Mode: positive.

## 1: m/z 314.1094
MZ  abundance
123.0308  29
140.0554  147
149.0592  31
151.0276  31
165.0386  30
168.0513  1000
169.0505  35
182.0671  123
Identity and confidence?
Tentatively COC1C(O)C(CO)OC1n1c(=O)[nH]c2c(=O)[nH]c(N)nc21 or a related isomer (C11H15N5O6, [M+H]+). Eluted at 0.5 min.
Peak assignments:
- 182.0671: C6H8N5O2+
- 140.0554: C3H10NO5+
Chance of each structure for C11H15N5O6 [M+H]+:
- CC1(O)C(O)C(CO)OC1n1c(=O)[nH]c2c(=O)[nH]c(N)nc21, p=0.11
- COC1C(O)C(CO)OC1n1c(=O)[nH]c2c(=O)[nH]c(N)nc21, p=0.04
- COCC1OC(n2c(=O)[nH]c3c(=O)[nH]c(N)nc32)C(O)C1O, p=0.04
- something else, p=0.81

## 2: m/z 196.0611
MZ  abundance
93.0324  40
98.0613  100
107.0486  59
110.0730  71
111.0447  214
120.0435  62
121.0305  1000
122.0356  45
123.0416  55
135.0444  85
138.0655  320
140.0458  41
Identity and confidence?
Ion formula probably C9H10NO4+. This spectrum alone may not be enough to confirm it. Much of the strong signal is not assigned to this ion. Eluted at 0.9 min.

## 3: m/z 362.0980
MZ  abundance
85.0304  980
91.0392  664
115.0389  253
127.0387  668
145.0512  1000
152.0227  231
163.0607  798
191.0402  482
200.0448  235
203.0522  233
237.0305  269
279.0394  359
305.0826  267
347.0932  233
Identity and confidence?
Losses from the precursor: C6H10O5 to 200.0448. Low-mass fragments fit 145.0512 C7H5N4+, 115.0389 C5H7O3+, 91.0392 C3H7O3+. Eluted at 1.0 min.

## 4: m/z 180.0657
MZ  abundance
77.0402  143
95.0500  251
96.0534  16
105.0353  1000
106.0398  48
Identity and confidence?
Ion formula probably C9H10NO3+. This spectrum alone may not be enough to confirm it. Much of the strong signal is not assigned to this ion. Eluted at 1.5 min.

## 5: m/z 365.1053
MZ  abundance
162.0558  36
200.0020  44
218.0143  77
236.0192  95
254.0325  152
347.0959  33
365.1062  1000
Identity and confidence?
Losses from the precursor: H2O to 347.0959. Tentative formulas, best first: C17H19FN2O4P+, score 0.30. Eluted at 1.8 min.

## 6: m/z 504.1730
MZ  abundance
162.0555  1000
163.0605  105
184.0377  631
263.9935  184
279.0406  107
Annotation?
Tentative formulas, best first: C20H31N3O10P+, score 0.09. Eluted at 1.8 min.

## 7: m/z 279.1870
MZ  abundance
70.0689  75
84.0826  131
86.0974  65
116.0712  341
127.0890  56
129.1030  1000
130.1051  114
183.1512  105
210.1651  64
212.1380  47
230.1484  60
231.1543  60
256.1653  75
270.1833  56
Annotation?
Low-mass fragments fit 129.1030 C6H13N2O+, 116.0712 C5H10NO2+, 86.0974 C5H12N+. Eluted at 3.0 min.

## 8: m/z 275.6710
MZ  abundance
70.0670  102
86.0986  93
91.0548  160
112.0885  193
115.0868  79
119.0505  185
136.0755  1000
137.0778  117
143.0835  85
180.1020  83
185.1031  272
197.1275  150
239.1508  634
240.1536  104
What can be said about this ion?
No annotation. Eluted at 3.2 min.

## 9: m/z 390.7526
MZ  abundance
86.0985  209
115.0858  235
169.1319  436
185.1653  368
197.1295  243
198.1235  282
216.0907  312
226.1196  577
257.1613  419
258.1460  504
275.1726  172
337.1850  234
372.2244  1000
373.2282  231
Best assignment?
Unassigned. Eluted at 3.2 min.

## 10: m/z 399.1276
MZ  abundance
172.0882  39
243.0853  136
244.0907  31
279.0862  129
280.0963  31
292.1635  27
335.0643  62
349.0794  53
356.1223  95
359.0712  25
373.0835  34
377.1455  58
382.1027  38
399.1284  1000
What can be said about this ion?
[M+Na]+ of C17H20N4O6; best candidate, uncertain: Riboflavin, Cc1cc2nc3c(=O)[nH]c(=O)nc-3n(CC(O)C(O)C(O)CO)c2cc1C. Likely class: Pteridines and derivatives. Eluted at 3.3 min.
Peak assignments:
- 399.1284: C17H20N4NaO6+ (precursor)
- 382.1027: C17H17N3NaO6+ (loss of NH3)
- 356.1223: C16H19N3NaO5+ (loss of HNCO)
- 172.0882: C10H10N3+
Chance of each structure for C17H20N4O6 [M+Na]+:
- Riboflavin, Cc1cc2nc3c(=O)[nH]c(=O)nc-3n(CC(O)C(O)C(O)CO)c2cc1C, p=0.68
- Cc1cc(CC(O)C(O)C(O)CO)c2nc3[nH]c(=O)[nH]c(=O)c3nc2c1C, p=0.09
- Cc1ccc2c(nc3c(=O)[nH]c(=O)nc-3n2CC(O)C(O)C(O)CO)c1C, p=0.04
- Cc1cc2nc3[nH]c(=O)n(CC(O)C(O)C(O)CO)c(=O)c3nc2cc1C, p=0.04
- something else, p=0.15

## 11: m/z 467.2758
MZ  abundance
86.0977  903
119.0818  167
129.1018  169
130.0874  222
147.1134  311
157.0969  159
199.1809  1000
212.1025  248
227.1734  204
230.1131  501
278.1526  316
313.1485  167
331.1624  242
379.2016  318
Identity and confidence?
Low-mass fragments fit 147.1134 C6H15N2O2+, 130.0874 C6H12NO2+, 119.0818 C4H11N2O2+. Eluted at 3.4 min.

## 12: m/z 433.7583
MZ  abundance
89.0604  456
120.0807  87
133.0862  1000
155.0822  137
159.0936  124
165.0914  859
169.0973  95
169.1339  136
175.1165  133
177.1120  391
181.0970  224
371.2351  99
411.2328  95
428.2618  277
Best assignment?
Low-mass fragments fit 169.1339 C9H17N2O+, 155.0822 C7H11N2O2+, 120.0807 C8H10N+, 89.0604 C4H9O2+. Possible markers: 89.0604 (polyethylene glycol unit). Eluted at 3.5 min.

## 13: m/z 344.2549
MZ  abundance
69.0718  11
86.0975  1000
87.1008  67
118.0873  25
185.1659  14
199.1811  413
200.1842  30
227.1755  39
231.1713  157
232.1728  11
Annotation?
The ion is C17H34N3O4+. A better scan would help confirm this. Eluted at 3.5 min.
Peak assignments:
- 231.1713: C11H23N2O3+
- 199.1811: C11H23N2O+
- 86.0975: C5H12N+
Chance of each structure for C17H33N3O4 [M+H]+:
- Leu-Leu-Val, CC(C)CC(N)C(=O)NC(CC(C)C)C(=O)NC(C(=O)O)C(C)C, p=0.08
- Leu-Ile-Val, CCC(C)C(NC(=O)C(N)CC(C)C)C(=O)NC(C(=O)O)C(C)C, p=0.06
- Ile-Ile-Val, CCC(C)C(N)C(=O)NC(C(=O)NC(C(=O)O)C(C)C)C(C)CC, p=0.05
- something else, p=0.81

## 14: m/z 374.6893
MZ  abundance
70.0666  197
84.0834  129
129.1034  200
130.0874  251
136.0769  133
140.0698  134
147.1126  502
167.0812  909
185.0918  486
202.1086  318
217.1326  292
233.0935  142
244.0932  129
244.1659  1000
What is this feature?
Low-mass fragments fit 147.1126 C6H15N2O2+, 130.0874 C6H12NO2+. Eluted at 3.5 min.

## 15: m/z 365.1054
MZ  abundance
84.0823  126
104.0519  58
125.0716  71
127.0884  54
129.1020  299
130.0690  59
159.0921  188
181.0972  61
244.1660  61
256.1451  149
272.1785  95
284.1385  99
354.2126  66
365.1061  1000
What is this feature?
Low-mass fragments fit 159.0921 C10H11N2+, 125.0716 C6H9N2O+. Possible markers: 159.0921 (tryptophan immonium). Eluted at 3.5 min.

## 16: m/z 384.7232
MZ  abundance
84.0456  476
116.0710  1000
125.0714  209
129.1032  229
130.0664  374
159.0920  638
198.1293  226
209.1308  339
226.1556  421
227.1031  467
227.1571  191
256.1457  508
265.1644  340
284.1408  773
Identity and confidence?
Low-mass fragments fit 159.0920 C10H11N2+, 129.1032 C6H13N2O+, 125.0714 C6H9N2O+, 116.0710 C5H10NO2+. Possible markers: 159.0920 (tryptophan immonium). Eluted at 3.6 min.

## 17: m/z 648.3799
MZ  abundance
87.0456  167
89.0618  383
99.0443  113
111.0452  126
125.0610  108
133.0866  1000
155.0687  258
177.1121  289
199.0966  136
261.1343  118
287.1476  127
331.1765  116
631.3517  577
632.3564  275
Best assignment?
Ion formula probably C28H58NO15+. This spectrum alone may not be enough to confirm it. Eluted at 3.9 min.
Peak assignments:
- 331.1765: C16H27O7+
- 261.1343: C12H21O6+
- 199.0966: C10H15O4+
- 177.1121: C8H17O4+
- 125.0610: C7H9O2+
- 111.0452: C6H7O2+
- 99.0443: C5H7O2+

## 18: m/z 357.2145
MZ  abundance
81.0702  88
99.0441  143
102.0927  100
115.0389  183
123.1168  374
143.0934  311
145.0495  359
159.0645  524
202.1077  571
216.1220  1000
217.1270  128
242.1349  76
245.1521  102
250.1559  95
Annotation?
Probably not a sample metabolite as such: magnesium adduct ion, MgC17H34N2O2Cl+. Eluted at 4.0 min.

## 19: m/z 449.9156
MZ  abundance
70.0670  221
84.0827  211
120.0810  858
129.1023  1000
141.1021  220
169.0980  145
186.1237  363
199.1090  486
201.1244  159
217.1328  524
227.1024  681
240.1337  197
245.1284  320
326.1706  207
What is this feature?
Low-mass fragments fit 169.0980 C8H13N2O2+, 120.0810 C8H10N+. Possible markers: 120.0810 (phenylalanine immonium). Eluted at 4.0 min.

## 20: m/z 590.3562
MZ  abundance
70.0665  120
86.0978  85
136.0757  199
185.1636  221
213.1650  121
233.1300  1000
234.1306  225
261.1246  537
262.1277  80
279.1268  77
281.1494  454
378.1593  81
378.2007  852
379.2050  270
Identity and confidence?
C30H48N5O7+; most likely C30H47N5O7 as [M+H]+. No structure assigned. Likely class: Polypeptides. Eluted at 4.0 min.
Peak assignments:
- 378.2007: C14H28N5O7+
- 281.1494: C14H21N2O4+
- 261.1246: C14H17N2O3+
- 233.1300: C13H17N2O2+
- 213.1650: C16H21+
- 136.0757: C8H10NO+

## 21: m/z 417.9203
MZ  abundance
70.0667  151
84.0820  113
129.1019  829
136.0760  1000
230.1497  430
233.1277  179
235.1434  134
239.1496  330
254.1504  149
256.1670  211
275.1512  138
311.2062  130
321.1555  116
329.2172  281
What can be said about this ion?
Low-mass fragments fit 136.0760 C8H10NO+. Possible markers: 136.0760 (tyrosine immonium). Eluted at 4.1 min.

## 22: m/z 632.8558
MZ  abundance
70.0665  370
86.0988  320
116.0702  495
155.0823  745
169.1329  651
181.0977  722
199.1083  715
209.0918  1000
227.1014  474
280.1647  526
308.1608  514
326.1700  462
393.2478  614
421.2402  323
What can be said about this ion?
Low-mass fragments fit 155.0823 C7H11N2O2+, 116.0702 C5H10NO2+. Eluted at 4.2 min.

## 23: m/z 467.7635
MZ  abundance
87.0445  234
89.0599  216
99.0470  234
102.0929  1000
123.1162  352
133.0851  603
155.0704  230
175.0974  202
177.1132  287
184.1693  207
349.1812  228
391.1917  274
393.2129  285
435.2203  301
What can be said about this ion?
Low-mass fragments fit 89.0599 C4H9O2+, 87.0445 C4H7O2+. Possible markers: 89.0599 (polyethylene glycol unit). Eluted at 4.3 min.

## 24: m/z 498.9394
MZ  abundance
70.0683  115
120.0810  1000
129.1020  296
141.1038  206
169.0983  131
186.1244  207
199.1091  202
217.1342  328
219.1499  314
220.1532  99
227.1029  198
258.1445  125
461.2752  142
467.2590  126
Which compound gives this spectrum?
Low-mass fragments fit 120.0810 C8H10N+. Possible markers: 120.0810 (phenylalanine immonium). Eluted at 4.3 min.

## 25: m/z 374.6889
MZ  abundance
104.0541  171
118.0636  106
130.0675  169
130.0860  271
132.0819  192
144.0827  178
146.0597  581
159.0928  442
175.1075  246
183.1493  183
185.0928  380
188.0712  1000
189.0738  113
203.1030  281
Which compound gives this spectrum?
Low-mass fragments fit 132.0819 C9H10N+. Eluted at 4.4 min.

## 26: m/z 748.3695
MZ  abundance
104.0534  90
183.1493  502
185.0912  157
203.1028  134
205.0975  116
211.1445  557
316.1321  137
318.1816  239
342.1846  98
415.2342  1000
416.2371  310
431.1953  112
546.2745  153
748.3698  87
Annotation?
Tentatively CSCCC(NC(=O)C(NC(=O)C(N)C(C)O)C(C)O)C(=O)N1CCCC1C(=O)NC(CC(C)C)C(=O)NC(Cc1c[nH]c2ccccc12)C(=O)O or a related isomer (C35H53N7O9S, [M+H]+). Eluted at 4.4 min.
Peak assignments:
- 748.3698: C35H54N7O9S+ (precursor)
- 318.1816: C17H24N3O3+
- 211.1445: C11H19N2O2+
- 205.0975: C11H13N2O2+
- 203.1028: C8H15N2O4+
- 185.0912: C6H11N5O2+•
- 183.1493: C10H19N2O+
- 104.0534: C4H10NS+
Chance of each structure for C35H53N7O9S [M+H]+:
- CSCCC(NC(=O)C(NC(=O)C(N)C(C)O)C(C)O)C(=O)N1CCCC1C(=O)NC(CC(C)C)C(=O)NC(Cc1c[nH]c2ccccc12)C(=O)O, p=0.56
- CCC(C)C(NC(=O)C1CCCN1C(=O)C(CCSC)NC(=O)C(NC(=O)C(N)C(C)O)C(C)O)C(=O)NC(Cc1c[nH]c2ccccc12)C(=O)O (in silico), p=0.05
- something else, p=0.39

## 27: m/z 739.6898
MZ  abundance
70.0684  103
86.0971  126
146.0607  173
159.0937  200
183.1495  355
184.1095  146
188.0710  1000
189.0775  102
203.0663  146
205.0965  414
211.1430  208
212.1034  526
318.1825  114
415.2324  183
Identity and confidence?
Low-mass fragments fit 86.0971 C5H12N+. Eluted at 4.4 min.

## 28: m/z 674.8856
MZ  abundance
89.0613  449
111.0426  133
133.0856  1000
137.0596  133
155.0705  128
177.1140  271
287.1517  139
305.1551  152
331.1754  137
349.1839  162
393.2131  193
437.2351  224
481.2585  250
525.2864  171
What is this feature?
Unknown. Eluted at 4.4 min.

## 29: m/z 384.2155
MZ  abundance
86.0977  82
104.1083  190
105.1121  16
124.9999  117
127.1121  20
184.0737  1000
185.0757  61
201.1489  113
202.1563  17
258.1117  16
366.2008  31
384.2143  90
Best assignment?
A weak lead: LPC 8:0, C16H34NO7P, [M+H]+. Eluted at 4.5 min.
Peak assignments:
- 384.2143: C16H35NO7P+ (precursor)
- 201.1489: C11H21O3+
- 184.0737: C5H15NO4P+
- 124.9999: C2H6O4P+
- 86.0977: C5H12N+

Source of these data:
Source given for the study: food metagenome
Instrument: maXis
Sample metadata: method: C18 RP-UHPLC, positive mode, maXis Impact; extract: ethanol; material: Milk_cows_fluid_1_fat
Study: GFOP - Food - Plate8 normalLQ
MassIVE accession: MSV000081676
